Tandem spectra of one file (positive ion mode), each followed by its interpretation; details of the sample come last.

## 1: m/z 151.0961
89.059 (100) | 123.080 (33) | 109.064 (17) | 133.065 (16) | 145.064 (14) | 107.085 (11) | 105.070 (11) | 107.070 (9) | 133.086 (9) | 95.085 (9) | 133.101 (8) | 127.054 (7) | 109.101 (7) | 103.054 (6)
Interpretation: The ion is C6H15O4+. May be an in-source fragment. tR 4.8 min.

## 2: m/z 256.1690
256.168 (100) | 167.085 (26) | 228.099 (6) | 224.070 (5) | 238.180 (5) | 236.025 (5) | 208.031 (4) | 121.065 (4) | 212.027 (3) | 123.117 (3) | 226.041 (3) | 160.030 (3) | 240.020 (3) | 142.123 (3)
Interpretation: Ion formula probably C17H22NO+. tR 5.5 min.

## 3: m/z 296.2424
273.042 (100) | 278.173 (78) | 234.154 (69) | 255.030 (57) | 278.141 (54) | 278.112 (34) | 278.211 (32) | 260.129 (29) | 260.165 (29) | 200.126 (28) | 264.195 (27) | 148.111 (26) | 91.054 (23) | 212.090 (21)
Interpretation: Fragments with one fitting formula: 91.054 C7H7+. Often a marker: 91.054 (benzyl or tropylium); isomers are possible. tR 4.2 min.

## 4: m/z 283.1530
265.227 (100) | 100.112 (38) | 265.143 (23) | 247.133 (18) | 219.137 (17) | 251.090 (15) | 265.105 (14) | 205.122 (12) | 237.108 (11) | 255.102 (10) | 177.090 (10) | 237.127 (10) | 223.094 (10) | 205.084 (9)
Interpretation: The ion is C15H23O5+. tR 4.8 min.

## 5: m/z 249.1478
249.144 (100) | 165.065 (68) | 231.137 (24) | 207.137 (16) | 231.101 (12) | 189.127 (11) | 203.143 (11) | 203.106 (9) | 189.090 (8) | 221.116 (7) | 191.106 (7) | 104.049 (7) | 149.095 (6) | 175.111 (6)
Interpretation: Neutral losses: H2O to 231.137, C2H2O to 207.137, CH2O2 to 203.143, C2H4O2 to 189.127. Fragments with one fitting formula: 149.095 C10H13O+. tR 5.5 min.

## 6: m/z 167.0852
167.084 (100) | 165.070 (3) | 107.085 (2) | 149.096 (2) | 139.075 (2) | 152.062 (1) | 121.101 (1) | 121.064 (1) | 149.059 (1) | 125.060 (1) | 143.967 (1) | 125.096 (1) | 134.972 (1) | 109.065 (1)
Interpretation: Ion formula probably C13H11+. May be an in-source fragment. tR 5.5 min.

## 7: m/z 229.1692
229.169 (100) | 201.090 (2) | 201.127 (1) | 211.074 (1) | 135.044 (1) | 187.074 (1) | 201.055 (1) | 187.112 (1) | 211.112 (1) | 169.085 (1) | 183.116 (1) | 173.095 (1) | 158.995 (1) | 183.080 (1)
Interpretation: Unknown. tR 5.0 min.

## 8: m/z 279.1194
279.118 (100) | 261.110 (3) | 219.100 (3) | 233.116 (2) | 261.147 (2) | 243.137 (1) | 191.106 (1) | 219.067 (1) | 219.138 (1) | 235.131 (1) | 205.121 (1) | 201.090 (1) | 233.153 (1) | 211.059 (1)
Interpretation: Neutral losses: CO2 to 235.131. tR 4.7 min.

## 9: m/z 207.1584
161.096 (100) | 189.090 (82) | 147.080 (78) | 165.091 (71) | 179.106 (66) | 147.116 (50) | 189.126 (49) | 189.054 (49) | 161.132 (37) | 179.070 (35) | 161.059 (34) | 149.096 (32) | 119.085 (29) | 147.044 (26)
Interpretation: The ion is C10H23O4+. This scan alone may not settle the call. tR 4.2 min.

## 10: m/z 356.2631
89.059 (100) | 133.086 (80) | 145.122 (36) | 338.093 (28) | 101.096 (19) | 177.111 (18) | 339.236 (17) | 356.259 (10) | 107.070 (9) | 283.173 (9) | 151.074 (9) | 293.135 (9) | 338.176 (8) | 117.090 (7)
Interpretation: Tentatively CCCCOCCOCCOCCOCCOCCOCCO (C16H34O7, [M+NH4]+). Class: Organooxygen compounds. (p = 0.68). tR 5.5 min.
Candidates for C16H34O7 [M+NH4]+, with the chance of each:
  CCCCOCCOCCOCCOCCOCCOCCO: 68%
  CC(C)COCCOCCOCCOCCOCCOCCO: 3%
  not listed: 29%
Peaks:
  339.236 C16H35O7+ loss of NH3
  283.173 C12H27O7+ loss of C4H11N
  177.111 C8H17O4+ loss of C8H21NO3
  151.074 C9H11O2+
  145.122 C8H17O2+
  133.086 C6H13O3+
  117.090 C6H13O2+
  107.070 C4H11O3+
  101.096 C6H13O+
  89.059 C4H9O2+

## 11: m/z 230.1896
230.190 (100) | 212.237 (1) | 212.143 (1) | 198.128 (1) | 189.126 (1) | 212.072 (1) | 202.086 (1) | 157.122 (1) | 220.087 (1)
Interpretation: Ion formula probably C16H24N+. Another ion of the same compound would help confirm this. tR 5.2 min.

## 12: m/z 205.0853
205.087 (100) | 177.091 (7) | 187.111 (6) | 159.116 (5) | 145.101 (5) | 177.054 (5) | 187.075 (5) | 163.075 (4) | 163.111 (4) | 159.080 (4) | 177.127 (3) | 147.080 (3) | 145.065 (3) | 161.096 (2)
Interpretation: Neutral losses: H2O to 187.075, CO to 177.091, C2H4 to 177.054, C2H2O to 163.075. Fragments with one fitting formula: 145.101 C11H13+. tR 4.5 min.

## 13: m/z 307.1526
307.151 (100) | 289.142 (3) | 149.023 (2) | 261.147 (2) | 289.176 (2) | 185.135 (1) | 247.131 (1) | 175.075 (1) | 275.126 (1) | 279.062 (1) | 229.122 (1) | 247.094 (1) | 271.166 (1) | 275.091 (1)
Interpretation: Neutral losses: H2O to 289.142, CH4O to 275.126, CH2O2 to 261.147, C2H4O2 to 247.131. tR 5.6 min.

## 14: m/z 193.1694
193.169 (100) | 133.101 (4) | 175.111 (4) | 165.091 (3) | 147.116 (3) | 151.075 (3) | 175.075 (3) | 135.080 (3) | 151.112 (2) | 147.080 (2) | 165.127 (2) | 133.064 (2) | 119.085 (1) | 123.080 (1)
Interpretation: Fragments with one fitting formula: 147.116 C11H15+, 133.101 C10H13+, 119.085 C9H11+. tR 4.6 min.

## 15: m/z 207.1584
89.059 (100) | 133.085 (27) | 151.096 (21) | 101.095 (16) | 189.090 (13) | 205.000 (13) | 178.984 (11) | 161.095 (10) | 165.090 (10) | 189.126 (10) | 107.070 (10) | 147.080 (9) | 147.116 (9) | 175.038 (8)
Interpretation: Tentatively Triethylene glycol monobutyl ether, CCCCOCCOCCOCCO (C10H22O4, [M+H]+). Class: Organooxygen compounds. (p = 0.64). tR 4.8 min.
Candidates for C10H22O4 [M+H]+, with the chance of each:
  Triethylene glycol monobutyl ether, CCCCOCCOCCOCCO: 64%
  not listed: 36%
Peaks:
  151.096 C6H15O4+ loss of C4H8
  133.085 C6H13O3+ loss of C4H10O
  107.070 C4H11O3+ loss of C6H12O
  101.095 C6H13O+ loss of C4H10O3
  89.059 C4H9O2+ loss of C6H14O2

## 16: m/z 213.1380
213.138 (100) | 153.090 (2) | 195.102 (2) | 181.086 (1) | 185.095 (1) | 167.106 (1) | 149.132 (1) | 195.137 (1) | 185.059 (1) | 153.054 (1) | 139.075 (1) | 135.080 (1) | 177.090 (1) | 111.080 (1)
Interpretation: Not annotated. tR 4.6 min.

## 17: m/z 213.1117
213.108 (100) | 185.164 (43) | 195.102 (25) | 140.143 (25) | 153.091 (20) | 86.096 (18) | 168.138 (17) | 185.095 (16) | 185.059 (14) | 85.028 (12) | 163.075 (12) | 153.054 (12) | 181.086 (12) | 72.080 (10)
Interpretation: Neutral losses: H2O to 195.102, CH4O to 181.086, C2H4O2 to 153.091. Fragments with one fitting formula: 153.091 C9H13O2+, 153.054 C8H9O3+, 85.028 C4H5O2+, 72.080 C4H10N+. tR 4.2 min.

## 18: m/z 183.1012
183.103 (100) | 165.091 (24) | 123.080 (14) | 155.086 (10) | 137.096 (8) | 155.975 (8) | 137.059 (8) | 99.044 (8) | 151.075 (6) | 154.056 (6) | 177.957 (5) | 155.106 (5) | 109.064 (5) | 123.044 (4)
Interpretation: Neutral losses: H2O to 165.091, CH2O2 to 137.096, C2H6O to 137.059, C2H4O2 to 123.080. Fragments with one fitting formula: 165.091 C10H13O2+, 155.106 C9H15O2+, 151.075 C9H11O2+, 137.096 C9H13O+, 123.080 C8H11O+, 123.044 C7H7O2+, 109.064 C7H9O+, 99.044 C5H7O2+. tR 5.0 min.

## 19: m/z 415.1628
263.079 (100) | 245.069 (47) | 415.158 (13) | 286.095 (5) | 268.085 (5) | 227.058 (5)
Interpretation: Reads as metal adduct ion. (p = 0.54). tR 4.5 min.

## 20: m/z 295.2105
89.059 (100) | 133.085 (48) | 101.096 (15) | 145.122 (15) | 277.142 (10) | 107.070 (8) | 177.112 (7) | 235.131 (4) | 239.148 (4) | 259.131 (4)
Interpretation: Tentatively 2-[2-[2-[2-(2-butoxyethoxy)ethoxy]ethoxy]ethoxy]ethanol, CCCCOCCOCCOCCOCCOCCO (C14H30O6, [M+H]+). Class: Organooxygen compounds. (p = 0.68). tR 5.4 min.
Candidates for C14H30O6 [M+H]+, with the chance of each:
  2-[2-[2-[2-(2-butoxyethoxy)ethoxy]ethoxy]ethoxy]ethanol, CCCCOCCOCCOCCOCCOCCO: 68%
  not listed: 32%
Peaks:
  239.148 C10H23O6+ loss of C4H8
  177.112 C8H17O4+ loss of C6H14O2
  145.122 C8H17O2+ loss of C6H14O4
  133.085 C6H13O3+ loss of C8H18O3
  107.070 C4H11O3+ loss of C10H20O3
  101.096 C6H13O+ loss of C8H18O5
  89.059 C4H9O2+

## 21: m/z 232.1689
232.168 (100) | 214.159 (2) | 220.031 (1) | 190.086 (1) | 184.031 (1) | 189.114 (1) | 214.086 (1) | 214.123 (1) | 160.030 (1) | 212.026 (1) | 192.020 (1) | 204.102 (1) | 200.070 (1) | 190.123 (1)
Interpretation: The ion is C15H22NO+. tR 5.0 min.

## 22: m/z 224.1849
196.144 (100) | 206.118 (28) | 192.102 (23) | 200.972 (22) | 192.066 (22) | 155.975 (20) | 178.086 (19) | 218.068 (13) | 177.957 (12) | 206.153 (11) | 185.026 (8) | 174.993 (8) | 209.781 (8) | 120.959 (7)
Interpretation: Ion formula probably C10H26NO4+. Another ion of the same compound would help confirm this. tR 4.8 min.

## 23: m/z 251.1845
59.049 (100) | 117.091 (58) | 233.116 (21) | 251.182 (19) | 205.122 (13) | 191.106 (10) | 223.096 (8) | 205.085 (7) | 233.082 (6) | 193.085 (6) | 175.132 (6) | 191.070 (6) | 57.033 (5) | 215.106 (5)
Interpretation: Tentatively Tetrapropylene glycol, CC(O)COC(C)COC(C)COC(C)CO or a related isomer (C12H26O5, [M+H]+). (p = 0.51). tR 4.2 min.
Candidates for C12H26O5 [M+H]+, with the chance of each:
  Tetrapropylene glycol, CC(O)COC(C)COC(C)COC(C)CO: 26%
  CC(O)COCC(C)OC(C)COCC(C)O: 11%
  not listed: 63%
Peaks:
  251.182 C12H27O5+ (precursor)
  175.132 C9H19O3+ loss of C3H8O2
  117.091 C6H13O2+ loss of C6H14O3
  59.049 C3H7O+ loss of C9H20O4
  57.033 C3H5O+ loss of C9H22O4

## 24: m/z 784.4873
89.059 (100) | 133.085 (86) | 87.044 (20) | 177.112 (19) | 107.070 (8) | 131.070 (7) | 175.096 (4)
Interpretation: [M+NH4]+ of C34H70O18, probably HO-PEG17-OH, OCCOCCOCCOCCOCCOCCOCCOCCOCCOCCOCCOCCOCCOCCOCCOCCOCCO. Class: Organooxygen compounds. (p = 0.87). tR 4.7 min.
Candidates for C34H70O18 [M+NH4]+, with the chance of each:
  HO-PEG17-OH, OCCOCCOCCOCCOCCOCCOCCOCCOCCOCCOCCOCCOCCOCCOCCOCCOCCO: 87%
  not listed: 13%
Peaks:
  177.112 C8H17O4+ from *CCOCCOCCOCCO
  175.096 C8H15O4+
  133.085 C6H13O3+ from *CCOCCOCCO
  131.070 C6H11O3+
  107.070 C4H11O3+ from *OCCOCCO
  89.059 C4H9O2+ from *CCOCCO
  87.044 C4H7O2+

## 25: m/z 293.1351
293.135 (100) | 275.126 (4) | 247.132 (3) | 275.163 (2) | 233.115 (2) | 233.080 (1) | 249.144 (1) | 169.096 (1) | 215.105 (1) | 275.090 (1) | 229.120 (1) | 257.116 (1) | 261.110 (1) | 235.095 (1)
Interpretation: Ion formula probably C14H22NaO5+. This spectrum alone may not be enough to confirm it. tR 4.9 min.

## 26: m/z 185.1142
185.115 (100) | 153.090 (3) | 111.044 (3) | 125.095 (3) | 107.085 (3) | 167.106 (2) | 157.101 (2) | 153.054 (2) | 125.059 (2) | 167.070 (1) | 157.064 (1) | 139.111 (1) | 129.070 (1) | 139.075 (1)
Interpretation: Fragments with one fitting formula: 139.075 C8H11O2+, 125.059 C7H9O2+, 111.044 C6H7O2+. tR 4.4 min.

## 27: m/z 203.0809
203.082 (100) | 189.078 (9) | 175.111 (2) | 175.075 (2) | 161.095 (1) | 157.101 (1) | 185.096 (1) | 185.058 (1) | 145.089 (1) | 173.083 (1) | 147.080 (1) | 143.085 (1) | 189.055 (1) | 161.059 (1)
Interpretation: Ion formula probably C11H11N2O2+. tR 4.4 min.

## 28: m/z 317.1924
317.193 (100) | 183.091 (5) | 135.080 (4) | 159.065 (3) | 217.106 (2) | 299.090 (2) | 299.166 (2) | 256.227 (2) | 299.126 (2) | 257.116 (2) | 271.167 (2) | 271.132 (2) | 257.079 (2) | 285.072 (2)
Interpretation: The ion is C14H30NaO6+. Another ion of the same compound would help confirm this. tR 5.4 min.

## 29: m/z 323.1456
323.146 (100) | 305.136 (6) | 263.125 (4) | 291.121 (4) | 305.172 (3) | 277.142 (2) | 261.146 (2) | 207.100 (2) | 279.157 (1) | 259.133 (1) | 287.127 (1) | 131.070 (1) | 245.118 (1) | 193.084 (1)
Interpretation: Ion formula probably C15H24NaO6+. This scan alone may not settle the call. tR 5.0 min.

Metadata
Source given for the study: environmental samples
Mass spectrometer: LTQ Orbitrap Elite
Study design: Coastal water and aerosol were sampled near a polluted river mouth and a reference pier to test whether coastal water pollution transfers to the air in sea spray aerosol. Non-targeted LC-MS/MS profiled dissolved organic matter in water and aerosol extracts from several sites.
This injection: setting: coastal air; material: aerosol; site: Imperial Beach; latitude and longitude as deposited: 32.58 N, 117.13 W; method: LC-MS/MS positive mode, LTQ Orbitrap Elite
Title: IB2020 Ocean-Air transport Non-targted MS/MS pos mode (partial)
